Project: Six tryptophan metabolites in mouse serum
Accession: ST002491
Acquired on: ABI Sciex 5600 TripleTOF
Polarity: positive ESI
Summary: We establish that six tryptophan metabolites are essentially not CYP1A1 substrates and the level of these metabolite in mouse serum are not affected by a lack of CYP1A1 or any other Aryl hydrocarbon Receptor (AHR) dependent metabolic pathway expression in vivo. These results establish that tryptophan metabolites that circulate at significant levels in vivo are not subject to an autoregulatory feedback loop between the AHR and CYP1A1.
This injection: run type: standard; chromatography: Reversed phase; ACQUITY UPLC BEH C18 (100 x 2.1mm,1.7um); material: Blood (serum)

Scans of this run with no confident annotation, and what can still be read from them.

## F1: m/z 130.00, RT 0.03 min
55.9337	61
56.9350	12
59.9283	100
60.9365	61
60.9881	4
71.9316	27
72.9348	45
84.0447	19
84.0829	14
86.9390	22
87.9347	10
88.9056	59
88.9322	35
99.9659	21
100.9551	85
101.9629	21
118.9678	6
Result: Likely inorganic or metal-containing ion. (p = 0.80)

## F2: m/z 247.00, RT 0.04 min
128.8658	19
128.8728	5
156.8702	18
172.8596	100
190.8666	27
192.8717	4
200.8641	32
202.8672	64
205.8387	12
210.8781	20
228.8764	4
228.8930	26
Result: Likely inorganic or metal-containing ion. (p = 0.80)

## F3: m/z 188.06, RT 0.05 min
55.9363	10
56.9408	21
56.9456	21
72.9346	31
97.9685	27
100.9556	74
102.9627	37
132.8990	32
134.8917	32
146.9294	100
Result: Likely inorganic or metal-containing ion. This scan alone may not settle the call. (p = 0.78)

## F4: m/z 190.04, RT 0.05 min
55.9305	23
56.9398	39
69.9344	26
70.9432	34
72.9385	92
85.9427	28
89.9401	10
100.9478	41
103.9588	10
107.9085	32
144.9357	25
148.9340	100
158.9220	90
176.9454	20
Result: Likely inorganic or metal-containing ion. This scan alone may not settle the call. (p = 0.78)

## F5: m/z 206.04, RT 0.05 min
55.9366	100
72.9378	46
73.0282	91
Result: Likely inorganic or metal-containing ion. This scan alone may not settle the call. (p = 0.78)

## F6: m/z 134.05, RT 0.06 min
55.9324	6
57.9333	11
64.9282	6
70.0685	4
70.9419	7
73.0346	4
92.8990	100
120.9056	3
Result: Likely inorganic or metal-containing ion. (p = 0.80)

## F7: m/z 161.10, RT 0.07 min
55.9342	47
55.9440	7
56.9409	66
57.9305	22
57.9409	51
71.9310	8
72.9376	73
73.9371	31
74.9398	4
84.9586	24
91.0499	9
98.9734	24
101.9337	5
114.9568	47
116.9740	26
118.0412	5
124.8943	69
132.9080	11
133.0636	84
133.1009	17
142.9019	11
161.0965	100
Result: Likely inorganic or metal-containing ion. (p = 0.80)

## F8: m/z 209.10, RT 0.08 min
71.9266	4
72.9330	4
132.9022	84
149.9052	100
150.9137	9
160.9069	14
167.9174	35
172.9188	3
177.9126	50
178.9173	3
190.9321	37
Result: Likely inorganic or metal-containing ion. (p = 0.80)
